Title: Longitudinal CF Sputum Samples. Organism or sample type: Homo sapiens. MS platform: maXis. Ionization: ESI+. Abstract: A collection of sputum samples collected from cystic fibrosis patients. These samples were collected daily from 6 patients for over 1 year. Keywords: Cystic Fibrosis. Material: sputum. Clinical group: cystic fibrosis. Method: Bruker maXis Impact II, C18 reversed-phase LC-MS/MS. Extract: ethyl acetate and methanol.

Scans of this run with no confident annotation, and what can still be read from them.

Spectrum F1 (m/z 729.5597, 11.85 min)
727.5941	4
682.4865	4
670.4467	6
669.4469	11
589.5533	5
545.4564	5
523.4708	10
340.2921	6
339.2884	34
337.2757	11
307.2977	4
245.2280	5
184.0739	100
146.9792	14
Tentative composition C41H79NO7P+. The selected precursor is its M+1 isotope peak. (p = 0.53)

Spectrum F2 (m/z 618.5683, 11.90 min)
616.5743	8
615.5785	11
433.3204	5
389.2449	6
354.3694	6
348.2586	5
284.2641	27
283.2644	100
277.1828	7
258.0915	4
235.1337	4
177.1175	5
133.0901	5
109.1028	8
Tentative formulas, best first: C36H76NO6+, score 0.13. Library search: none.

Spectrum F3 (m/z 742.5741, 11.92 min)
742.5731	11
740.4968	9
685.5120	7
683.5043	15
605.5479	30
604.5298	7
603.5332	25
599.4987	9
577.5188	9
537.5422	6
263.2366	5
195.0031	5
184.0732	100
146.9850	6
Likely formula C42H80NO7P ([M+H]+, ion C42H81NO7P+). Likely class: Glycerophospholipids. (p = 0.82).
Annotated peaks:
  742.5731 = C42H81NO7P+ (precursor)
  683.5043 = C39H72O7P+ (C3H9N lost)
  604.5298 = C38H70NO4+ (C4H11O3P lost)
  603.5332 = C39H71O4+ (C3H10NO3P lost)
  577.5188 = C37H69O4+ (C5H12NO3P lost)
  537.5422 = C39H69+
  263.2366 = C18H31O+
  146.9850 = C4H4O4P+

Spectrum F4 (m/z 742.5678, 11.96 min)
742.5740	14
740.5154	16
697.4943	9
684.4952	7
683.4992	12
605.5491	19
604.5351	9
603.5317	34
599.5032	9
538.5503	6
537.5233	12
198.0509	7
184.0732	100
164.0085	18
Likely formula C42H80NO7P ([M+H]+, ion C42H81NO7P+). This scan alone may not settle the call. (p = 0.72).
Annotated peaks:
  742.5740 = C42H81NO7P+ (precursor)
  684.4952 = C38H71NO7P+ (C4H10 lost)
  683.4992 = C39H72O7P+ (C3H9N lost)
  605.5491 = C39H73O4+ (C3H8NO3P lost)
  599.5032 = C39H67O4+ (C3H14NO3P lost)
  537.5233 = C35H69O3+

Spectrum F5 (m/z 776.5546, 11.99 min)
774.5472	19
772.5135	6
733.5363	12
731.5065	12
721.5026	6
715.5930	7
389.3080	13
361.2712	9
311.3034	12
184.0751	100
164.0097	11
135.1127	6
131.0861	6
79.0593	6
Tentative composition C45H79NO7P+. This scan alone may not settle the call. (p = 0.73).
Annotated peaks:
  731.5065 = C43H72O7P+ (C2H7N lost)
  389.3080 = C25H41O3+
  131.0861 = C10H11+

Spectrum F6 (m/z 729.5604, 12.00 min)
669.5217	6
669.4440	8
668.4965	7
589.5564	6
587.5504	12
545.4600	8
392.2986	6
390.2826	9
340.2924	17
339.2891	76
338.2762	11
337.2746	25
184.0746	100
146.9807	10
Probably PE O-36:3, C41H78NO7P, as [M+H]+. The selected precursor is its M+1 isotope peak. (p = 0.72)

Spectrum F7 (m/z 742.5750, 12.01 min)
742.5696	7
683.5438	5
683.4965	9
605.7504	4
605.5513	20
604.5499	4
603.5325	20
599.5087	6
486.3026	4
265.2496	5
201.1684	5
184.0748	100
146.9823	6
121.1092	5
Probably PC O-34:3, C42H80NO7P, as [M+H]+. This scan alone may not settle the call. (p = 0.70).
Annotated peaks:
  683.5438 = C40H76O6P+ (C2H5NO lost)
  605.5513 = C39H73O4+ (C3H8NO3P lost)
  599.5087 = C39H67O4+ (C3H14NO3P lost)

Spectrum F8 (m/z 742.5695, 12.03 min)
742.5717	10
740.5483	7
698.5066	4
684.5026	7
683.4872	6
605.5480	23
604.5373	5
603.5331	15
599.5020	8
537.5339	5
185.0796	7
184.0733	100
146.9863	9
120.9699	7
Probably PC O-34:3, C42H80NO7P, as [M+H]+. This scan alone may not settle the call. (p = 0.70).
Annotated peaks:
  742.5717 = C42H81NO7P+ (precursor)
  684.5026 = C38H71NO7P+ (C4H10 lost)
  603.5331 = C39H71O4+ (C3H10NO3P lost)
  599.5020 = C39H67O4+ (C3H14NO3P lost)
  120.9699 = C2H2O4P+
